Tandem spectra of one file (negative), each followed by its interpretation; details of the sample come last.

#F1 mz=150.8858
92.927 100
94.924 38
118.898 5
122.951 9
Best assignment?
Likely inorganic or metal-containing ion. Confidence 0.80. RT = 373 s CE 40.

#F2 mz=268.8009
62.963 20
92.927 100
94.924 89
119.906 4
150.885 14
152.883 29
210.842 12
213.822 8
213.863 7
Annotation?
Likely inorganic or metal-containing ion. Confidence 0.80. RT = 373 s CE 40.

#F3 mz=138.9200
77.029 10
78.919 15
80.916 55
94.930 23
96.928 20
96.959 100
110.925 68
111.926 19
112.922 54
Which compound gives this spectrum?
Likely inorganic or metal-containing ion. Confidence 0.80. RT = 373 s CE 40.

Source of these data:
Organism or sample type: Homo sapiens
MS platform: Thermo Q Exactive HF-X Orbitrap
This injection: material: gastric cancer cells; method: negative ion mode; genotype: ESRP1 knockdown (shRNA); strain: SNU-668 Erastin-resistant; chromatography: Reversed phase; ACQUITY UPLC HSS T3 (100 x 2.1 mm, 1.8 µm); sample source: siESRP1_5
Data set: Metabolomic Profiling of Gastric Cancer Post-ESRP1 Gene Knockout
Accession: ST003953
